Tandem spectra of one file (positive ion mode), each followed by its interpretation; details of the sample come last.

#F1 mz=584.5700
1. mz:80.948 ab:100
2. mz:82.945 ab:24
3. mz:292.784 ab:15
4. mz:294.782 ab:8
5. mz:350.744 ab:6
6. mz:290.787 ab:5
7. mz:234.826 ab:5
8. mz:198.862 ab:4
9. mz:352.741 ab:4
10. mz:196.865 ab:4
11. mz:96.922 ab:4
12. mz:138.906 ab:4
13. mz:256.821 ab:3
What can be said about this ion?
Likely inorganic or metal-containing ion. (p = 0.80). It comes off at 0.3 min.

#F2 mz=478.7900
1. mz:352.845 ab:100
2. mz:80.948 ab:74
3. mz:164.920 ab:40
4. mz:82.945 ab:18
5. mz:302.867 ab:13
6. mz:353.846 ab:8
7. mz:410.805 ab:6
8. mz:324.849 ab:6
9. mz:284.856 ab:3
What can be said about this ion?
Likely inorganic or metal-containing ion. (p = 0.80). It comes off at 0.4 min.

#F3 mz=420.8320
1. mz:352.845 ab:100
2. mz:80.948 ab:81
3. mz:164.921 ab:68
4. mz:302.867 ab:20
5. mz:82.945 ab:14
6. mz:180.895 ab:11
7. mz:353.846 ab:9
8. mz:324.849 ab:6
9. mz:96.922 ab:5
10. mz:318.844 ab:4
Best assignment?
Likely inorganic or metal-containing ion. (p = 0.80). It comes off at 0.4 min.

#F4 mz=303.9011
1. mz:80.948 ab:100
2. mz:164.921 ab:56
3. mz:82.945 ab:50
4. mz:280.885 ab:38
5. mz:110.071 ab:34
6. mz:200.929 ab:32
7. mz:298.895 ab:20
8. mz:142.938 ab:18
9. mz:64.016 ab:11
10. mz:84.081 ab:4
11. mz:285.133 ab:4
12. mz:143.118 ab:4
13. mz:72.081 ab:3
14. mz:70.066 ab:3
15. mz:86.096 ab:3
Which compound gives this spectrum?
Likely inorganic or metal-containing ion. (p = 0.65). It comes off at 0.4 min.

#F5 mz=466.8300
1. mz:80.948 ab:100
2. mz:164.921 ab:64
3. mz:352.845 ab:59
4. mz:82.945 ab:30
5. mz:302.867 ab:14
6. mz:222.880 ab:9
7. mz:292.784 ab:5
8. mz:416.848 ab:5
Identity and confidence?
Likely inorganic or metal-containing ion. (p = 0.65). It comes off at 0.4 min.

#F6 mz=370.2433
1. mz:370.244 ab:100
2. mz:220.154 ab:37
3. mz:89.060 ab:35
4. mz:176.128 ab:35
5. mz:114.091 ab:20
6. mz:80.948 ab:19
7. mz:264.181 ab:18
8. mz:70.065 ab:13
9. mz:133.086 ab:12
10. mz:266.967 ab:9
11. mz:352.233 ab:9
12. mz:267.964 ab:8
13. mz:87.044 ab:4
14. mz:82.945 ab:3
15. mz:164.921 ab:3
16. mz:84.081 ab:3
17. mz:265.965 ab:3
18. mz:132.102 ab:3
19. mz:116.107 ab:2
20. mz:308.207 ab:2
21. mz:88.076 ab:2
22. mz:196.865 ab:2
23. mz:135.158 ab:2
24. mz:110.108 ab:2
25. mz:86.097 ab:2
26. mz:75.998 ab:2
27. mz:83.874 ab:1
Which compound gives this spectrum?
Mass differences fit H2O to 352.233. Best ion formula, uncertain: C16H36NO8+. (p = 0.51). It comes off at 0.6 min.

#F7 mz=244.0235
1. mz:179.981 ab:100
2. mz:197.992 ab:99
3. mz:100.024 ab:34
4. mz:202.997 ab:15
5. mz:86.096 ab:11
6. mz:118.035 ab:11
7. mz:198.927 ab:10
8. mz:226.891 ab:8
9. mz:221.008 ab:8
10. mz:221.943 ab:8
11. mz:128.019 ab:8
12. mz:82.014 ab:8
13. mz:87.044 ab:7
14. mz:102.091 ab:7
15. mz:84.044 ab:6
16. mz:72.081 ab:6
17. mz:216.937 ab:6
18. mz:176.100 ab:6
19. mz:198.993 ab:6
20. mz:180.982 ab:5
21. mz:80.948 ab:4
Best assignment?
By mass alone: 87.044 C4H7O2+, 84.044 C4H6NO+. It comes off at 0.7 min.

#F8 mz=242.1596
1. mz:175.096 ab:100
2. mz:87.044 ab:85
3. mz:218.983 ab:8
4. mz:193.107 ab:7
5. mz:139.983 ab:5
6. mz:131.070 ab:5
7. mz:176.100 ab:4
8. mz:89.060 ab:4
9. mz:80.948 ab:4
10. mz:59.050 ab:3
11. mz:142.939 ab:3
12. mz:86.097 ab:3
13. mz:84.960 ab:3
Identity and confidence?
Likely formula C9H20O6 ([M+NH4]+, ion C9H24NO6+). (p = 0.76). It comes off at 0.7 min.

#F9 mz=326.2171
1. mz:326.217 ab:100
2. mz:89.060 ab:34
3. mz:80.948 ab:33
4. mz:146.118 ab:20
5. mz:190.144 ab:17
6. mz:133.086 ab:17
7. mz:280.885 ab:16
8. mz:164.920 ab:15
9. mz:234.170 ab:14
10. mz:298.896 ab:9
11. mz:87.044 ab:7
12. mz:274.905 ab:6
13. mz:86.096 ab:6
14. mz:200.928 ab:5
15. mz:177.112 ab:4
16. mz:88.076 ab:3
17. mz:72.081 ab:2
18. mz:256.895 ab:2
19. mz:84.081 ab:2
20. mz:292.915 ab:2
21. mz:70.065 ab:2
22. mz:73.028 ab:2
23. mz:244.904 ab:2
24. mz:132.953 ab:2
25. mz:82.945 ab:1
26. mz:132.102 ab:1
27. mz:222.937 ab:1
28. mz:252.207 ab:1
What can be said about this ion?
Best ion formula, uncertain: C14H32NO7+. This ion alone may not settle the call. (p = 0.89). It comes off at 0.7 min.

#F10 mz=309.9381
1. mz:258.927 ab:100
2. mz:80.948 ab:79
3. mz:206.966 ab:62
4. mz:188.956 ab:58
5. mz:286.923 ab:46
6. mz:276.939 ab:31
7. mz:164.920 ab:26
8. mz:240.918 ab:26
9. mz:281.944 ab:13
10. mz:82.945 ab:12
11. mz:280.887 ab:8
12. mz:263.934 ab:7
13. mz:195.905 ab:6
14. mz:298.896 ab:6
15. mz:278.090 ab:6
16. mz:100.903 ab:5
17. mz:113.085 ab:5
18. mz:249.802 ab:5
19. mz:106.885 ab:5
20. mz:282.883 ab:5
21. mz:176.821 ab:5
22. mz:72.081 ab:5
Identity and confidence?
Likely inorganic or metal-containing ion. (p = 0.80). It comes off at 0.8 min.

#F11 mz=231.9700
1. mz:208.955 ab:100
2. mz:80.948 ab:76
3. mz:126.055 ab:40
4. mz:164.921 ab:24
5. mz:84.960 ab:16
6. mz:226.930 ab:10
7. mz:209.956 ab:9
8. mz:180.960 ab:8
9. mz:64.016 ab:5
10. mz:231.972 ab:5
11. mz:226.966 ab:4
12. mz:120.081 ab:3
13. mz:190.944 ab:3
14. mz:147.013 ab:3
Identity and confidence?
Likely inorganic or metal-containing ion. (p = 0.80). It comes off at 0.8 min.

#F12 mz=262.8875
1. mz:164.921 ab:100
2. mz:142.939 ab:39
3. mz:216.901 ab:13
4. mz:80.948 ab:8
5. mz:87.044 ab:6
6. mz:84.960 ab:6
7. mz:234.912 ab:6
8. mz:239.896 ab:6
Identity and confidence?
Likely inorganic or metal-containing ion. (p = 0.80). It comes off at 0.9 min.

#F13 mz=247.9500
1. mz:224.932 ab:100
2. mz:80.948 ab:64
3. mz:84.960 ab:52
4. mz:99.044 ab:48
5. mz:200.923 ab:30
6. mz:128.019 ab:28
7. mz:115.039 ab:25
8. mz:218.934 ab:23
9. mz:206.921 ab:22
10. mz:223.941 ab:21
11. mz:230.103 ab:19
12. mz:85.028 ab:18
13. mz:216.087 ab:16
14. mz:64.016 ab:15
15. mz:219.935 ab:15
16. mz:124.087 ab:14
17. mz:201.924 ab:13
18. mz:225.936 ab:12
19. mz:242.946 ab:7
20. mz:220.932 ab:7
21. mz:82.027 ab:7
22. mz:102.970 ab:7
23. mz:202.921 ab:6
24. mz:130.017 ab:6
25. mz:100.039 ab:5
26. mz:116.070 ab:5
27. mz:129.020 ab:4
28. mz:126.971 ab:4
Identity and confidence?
Unassigned. It comes off at 0.9 min.

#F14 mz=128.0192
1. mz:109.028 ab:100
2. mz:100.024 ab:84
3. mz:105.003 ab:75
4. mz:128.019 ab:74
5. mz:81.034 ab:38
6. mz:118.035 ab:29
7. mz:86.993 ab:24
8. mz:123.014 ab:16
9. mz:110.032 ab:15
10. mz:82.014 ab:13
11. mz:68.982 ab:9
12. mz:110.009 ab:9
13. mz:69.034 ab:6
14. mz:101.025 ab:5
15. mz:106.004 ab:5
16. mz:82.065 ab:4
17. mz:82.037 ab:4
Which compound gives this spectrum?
Reads as magnesium adduct ion (MgC3H6NO3+). (p = 0.73). It comes off at 1.0 min.

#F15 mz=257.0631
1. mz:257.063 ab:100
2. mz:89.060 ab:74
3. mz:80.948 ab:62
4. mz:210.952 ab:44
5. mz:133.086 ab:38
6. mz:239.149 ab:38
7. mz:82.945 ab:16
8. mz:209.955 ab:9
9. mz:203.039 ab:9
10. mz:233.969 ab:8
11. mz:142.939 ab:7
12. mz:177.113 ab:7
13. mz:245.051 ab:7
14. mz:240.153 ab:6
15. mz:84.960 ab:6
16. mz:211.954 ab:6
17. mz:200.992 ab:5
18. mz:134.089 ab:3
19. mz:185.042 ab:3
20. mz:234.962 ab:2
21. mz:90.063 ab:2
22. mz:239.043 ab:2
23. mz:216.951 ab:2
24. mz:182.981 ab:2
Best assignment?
By mass alone: 89.060 C4H9O2+. It comes off at 1.1 min.

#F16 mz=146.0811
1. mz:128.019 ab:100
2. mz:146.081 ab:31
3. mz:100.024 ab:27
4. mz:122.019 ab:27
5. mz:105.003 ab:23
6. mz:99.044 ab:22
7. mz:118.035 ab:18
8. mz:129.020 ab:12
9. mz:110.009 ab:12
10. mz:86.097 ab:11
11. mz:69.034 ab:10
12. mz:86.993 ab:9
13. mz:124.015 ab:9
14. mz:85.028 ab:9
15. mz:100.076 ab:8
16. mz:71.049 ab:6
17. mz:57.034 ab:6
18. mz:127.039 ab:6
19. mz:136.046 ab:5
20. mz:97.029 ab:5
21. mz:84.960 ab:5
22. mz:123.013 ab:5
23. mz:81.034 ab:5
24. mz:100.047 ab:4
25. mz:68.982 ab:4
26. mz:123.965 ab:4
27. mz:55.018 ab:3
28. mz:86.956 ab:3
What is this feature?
Composition C6H12NO3+; not identified further. Some main peaks are unassigned, so the spectrum may be mixed. It comes off at 1.1 min.

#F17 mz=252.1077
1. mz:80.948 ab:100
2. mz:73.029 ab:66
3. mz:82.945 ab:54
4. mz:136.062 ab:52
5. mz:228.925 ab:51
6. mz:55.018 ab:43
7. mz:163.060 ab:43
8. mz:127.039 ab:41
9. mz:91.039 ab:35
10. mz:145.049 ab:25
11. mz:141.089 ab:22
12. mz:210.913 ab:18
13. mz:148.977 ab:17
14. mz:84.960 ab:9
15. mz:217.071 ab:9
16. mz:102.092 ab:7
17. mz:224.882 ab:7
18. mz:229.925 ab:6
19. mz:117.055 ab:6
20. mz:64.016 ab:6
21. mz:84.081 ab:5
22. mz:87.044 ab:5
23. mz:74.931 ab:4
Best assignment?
By mass alone: 136.062 C5H6N5+, 73.029 C3H5O2+, 55.018 C3H3O+. It comes off at 1.1 min.

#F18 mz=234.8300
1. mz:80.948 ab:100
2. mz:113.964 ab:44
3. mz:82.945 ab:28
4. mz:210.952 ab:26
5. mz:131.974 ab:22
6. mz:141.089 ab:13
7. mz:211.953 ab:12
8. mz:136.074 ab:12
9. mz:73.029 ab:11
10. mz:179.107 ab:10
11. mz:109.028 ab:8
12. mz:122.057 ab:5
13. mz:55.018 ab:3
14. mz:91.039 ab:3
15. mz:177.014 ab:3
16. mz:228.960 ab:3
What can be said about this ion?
No annotation. It comes off at 1.1 min.

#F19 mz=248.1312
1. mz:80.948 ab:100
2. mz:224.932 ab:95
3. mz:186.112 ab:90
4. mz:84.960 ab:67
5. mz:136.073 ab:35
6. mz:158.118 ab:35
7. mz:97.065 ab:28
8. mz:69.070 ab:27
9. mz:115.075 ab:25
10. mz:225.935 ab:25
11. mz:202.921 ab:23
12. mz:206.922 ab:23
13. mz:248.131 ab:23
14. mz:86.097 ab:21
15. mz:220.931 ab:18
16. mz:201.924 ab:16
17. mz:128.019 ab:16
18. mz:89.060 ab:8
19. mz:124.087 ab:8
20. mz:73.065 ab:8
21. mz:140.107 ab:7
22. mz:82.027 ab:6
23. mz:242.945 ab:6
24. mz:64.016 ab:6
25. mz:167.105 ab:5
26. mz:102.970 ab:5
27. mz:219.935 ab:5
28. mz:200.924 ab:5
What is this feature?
By mass alone: 158.118 C8H16NO2+, 97.065 C6H9O+, 69.070 C5H9+. It comes off at 1.1 min.

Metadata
Source given for the study: environmental samples
Acquired on: Q Exactive
Preparation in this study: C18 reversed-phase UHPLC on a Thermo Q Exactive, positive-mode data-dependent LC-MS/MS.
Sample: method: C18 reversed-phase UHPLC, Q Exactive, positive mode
Project: EMP 500 Metabolomics
